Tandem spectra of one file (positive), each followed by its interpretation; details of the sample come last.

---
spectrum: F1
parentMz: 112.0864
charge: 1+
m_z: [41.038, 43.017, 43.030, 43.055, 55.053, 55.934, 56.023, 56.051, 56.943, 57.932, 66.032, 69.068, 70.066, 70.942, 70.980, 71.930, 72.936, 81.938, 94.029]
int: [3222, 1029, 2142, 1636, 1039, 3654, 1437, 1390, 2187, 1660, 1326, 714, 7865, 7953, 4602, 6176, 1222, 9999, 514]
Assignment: Likely formula C5H9N3 ([M+H]+, ion C5H10N3+). Much of the strong signal is not assigned to this ion.

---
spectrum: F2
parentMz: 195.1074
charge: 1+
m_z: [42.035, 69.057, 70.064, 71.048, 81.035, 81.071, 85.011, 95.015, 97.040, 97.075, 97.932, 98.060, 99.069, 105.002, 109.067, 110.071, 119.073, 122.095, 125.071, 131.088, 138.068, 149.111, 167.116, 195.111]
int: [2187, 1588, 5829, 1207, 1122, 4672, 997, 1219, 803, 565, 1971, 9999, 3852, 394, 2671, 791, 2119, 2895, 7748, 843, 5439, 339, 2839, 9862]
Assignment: Possibly a dimer of the ion at 98.060. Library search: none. No confident formula.

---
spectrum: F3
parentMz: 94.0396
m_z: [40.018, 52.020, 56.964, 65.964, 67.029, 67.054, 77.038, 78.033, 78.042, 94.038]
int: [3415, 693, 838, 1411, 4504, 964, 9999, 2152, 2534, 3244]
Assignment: Best ion formula, uncertain: C4H4N3+. The call may need more than this one scan. Much of the strong signal is not assigned to this ion.

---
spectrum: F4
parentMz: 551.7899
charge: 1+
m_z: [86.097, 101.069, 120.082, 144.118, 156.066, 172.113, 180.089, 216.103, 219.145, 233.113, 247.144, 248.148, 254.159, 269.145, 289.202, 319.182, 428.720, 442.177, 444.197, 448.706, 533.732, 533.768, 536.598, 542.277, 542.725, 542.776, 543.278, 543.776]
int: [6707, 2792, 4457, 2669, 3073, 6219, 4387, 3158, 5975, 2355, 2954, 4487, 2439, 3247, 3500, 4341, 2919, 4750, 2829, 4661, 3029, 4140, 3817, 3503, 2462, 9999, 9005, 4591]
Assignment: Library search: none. No confident formula. Low-mass fragments fit 172.113 C12H14N+, 120.082 C8H10N+, 86.097 C5H12N+.

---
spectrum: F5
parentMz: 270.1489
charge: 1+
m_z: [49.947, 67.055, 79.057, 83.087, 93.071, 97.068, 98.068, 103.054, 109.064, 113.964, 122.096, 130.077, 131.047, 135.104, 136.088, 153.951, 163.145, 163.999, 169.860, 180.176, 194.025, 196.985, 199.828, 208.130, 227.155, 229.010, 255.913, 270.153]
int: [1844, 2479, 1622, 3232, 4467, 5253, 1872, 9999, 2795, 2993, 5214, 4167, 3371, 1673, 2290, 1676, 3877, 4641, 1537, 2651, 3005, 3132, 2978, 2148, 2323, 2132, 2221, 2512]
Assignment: Likely formula C17H19NO2 ([M+H]+, ion C17H20NO2+). Much of the strong signal is not assigned to this ion.

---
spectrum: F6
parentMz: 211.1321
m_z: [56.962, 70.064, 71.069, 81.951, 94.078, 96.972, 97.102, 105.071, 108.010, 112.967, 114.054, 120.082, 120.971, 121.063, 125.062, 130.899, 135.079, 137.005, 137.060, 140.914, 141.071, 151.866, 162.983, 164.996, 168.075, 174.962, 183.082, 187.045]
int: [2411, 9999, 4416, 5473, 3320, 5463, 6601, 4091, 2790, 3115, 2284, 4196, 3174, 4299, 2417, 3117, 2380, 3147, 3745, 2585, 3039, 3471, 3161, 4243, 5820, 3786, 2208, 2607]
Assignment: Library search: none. No confident formula. Low-mass fragments fit 97.102 C7H13+.

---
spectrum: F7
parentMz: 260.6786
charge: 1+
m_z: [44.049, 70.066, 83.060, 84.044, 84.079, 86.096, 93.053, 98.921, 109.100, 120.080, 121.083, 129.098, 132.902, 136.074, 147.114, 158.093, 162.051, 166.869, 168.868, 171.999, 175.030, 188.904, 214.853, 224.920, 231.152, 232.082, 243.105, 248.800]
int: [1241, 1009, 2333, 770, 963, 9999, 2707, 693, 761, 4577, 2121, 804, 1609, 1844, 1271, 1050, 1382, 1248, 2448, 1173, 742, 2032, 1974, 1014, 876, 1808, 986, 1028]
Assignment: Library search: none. No confident formula. Low-mass fragments fit 44.049 C2H6N+.

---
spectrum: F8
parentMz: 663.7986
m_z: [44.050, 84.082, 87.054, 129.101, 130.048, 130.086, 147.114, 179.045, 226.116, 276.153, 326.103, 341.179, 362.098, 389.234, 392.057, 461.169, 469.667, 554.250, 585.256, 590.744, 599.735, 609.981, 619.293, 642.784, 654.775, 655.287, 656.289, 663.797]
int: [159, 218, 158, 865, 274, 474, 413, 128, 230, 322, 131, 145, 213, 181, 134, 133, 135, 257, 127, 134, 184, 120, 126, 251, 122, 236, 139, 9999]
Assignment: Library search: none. No confident formula. Low-mass fragments fit 87.054 C3H7N2O+, 84.082 C5H10N+, 44.050 C2H6N+.

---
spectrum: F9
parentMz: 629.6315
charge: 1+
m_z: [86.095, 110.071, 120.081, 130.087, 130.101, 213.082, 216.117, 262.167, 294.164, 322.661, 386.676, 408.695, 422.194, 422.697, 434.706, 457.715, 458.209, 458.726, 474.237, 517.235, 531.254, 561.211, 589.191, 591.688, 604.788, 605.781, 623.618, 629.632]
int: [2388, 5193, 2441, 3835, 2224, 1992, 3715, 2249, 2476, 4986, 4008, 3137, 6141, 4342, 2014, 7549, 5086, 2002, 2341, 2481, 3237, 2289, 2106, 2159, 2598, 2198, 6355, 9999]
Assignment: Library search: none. No confident formula. Low-mass fragments fit 130.087 C6H12NO2+, 120.081 C8H10N+.

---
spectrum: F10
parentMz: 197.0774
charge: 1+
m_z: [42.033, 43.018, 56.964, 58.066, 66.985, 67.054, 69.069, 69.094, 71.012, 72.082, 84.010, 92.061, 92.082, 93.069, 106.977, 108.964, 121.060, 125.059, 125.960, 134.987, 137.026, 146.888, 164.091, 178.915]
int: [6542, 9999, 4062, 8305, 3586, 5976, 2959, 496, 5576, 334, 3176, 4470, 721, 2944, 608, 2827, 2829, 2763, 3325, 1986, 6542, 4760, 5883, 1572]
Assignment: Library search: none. No confident formula. Low-mass fragments fit 71.012 C3H3O2+, 69.069 C5H9+, 67.054 C5H7+, 43.018 C2H3O+, 42.033 C2H4N+.

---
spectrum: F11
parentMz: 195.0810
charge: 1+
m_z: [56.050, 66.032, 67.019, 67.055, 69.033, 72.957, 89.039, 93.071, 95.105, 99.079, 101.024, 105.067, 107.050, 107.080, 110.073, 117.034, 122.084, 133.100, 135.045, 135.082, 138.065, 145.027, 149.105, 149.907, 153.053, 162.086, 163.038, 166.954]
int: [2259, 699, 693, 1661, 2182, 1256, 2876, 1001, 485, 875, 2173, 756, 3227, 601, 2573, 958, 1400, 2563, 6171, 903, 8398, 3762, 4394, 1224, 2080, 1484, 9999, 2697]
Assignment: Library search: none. No confident formula. Low-mass fragments fit 89.039 C7H5+, 67.019 C4H3O+, 56.050 C3H6N+.

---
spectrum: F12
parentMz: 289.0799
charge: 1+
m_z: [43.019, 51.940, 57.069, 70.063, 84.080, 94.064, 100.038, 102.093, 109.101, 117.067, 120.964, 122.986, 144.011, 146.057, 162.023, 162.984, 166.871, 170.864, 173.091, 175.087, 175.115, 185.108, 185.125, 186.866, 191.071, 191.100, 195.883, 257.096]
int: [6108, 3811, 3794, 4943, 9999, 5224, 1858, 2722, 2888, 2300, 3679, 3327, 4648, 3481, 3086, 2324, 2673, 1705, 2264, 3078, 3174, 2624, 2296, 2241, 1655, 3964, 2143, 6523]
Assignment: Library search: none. No confident formula. Low-mass fragments fit 109.101 C8H13+, 84.080 C5H10N+, 57.069 C4H9+, 43.019 C2H3O+.

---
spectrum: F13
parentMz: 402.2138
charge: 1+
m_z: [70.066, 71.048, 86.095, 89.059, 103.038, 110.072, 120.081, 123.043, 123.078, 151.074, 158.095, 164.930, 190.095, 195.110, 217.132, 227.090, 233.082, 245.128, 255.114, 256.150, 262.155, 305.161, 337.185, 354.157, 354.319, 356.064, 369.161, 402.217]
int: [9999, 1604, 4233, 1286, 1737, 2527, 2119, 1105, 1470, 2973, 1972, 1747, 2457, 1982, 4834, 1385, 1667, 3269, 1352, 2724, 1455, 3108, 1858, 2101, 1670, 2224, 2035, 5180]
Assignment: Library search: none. No confident formula. Low-mass fragments fit 120.081 C8H10N+, 103.038 C4H7O3+, 89.059 C4H9O2+, 70.066 C4H8N+.

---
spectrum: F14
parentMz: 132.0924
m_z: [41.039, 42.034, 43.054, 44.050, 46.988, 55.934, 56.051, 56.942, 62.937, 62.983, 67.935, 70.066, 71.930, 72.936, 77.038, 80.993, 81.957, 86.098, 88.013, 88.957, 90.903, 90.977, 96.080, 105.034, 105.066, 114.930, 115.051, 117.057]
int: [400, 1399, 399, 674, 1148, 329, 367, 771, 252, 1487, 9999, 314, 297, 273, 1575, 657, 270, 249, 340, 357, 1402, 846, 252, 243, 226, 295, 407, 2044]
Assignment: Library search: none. No confident formula. Low-mass fragments fit 77.038 C6H5+.

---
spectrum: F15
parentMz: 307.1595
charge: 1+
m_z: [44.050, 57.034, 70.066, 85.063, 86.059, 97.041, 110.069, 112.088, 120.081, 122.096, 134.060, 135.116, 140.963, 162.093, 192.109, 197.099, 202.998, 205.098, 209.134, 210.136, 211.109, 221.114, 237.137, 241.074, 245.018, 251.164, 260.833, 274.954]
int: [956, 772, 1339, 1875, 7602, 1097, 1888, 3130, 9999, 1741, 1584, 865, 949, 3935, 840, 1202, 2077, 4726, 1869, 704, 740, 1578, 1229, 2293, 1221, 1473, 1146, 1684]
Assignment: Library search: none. No confident formula. Low-mass fragments fit 120.081 C8H10N+, 97.041 C4H5N2O+, 86.059 C4H8NO+, 70.066 C4H8N+, 57.034 C3H5O+, 44.050 C2H6N+.

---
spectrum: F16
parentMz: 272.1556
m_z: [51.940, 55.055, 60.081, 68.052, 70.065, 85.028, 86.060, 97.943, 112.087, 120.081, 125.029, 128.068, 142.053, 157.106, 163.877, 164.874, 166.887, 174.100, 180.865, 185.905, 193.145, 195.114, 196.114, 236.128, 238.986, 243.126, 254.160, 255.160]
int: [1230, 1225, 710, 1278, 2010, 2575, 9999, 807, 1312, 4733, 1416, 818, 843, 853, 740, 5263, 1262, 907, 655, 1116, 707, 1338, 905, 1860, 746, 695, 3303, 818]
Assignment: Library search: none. No confident formula. Low-mass fragments fit 70.065 C4H8N+, 60.081 C3H10N+, 55.055 C4H7+.

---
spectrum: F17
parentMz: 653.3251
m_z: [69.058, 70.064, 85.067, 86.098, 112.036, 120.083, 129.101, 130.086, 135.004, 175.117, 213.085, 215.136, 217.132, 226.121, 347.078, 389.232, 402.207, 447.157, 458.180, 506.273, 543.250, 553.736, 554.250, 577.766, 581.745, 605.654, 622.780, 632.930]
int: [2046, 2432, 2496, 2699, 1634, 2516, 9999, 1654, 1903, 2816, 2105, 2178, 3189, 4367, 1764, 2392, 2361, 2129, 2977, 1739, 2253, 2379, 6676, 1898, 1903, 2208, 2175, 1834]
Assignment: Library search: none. No confident formula. Low-mass fragments fit 86.098 C5H12N+.

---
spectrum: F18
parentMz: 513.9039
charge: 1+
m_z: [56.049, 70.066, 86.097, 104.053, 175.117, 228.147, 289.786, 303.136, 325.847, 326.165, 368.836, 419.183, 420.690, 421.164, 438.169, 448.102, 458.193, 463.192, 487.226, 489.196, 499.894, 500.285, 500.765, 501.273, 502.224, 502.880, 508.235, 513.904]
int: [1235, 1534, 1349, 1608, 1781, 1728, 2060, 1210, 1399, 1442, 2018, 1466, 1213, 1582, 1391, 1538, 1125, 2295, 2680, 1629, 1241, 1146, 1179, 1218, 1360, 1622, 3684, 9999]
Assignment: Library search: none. No confident formula. Low-mass fragments fit 86.097 C5H12N+, 70.066 C4H8N+, 56.049 C3H6N+.

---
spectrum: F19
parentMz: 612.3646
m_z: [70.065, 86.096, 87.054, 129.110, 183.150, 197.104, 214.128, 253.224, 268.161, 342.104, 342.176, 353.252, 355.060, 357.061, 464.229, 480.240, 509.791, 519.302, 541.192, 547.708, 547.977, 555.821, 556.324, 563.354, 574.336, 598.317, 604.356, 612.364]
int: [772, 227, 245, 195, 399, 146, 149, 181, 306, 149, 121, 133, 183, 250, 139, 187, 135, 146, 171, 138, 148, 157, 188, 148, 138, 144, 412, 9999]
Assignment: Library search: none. No confident formula. Low-mass fragments fit 86.096 C5H12N+, 70.065 C4H8N+.

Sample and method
Organism: Homo sapiens
MS platform: 6545 Q-TOF LC/MS
Study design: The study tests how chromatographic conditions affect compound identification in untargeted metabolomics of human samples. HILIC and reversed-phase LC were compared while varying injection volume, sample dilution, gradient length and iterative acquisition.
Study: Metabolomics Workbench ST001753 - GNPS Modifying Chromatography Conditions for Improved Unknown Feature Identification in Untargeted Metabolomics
Keywords: GNPS
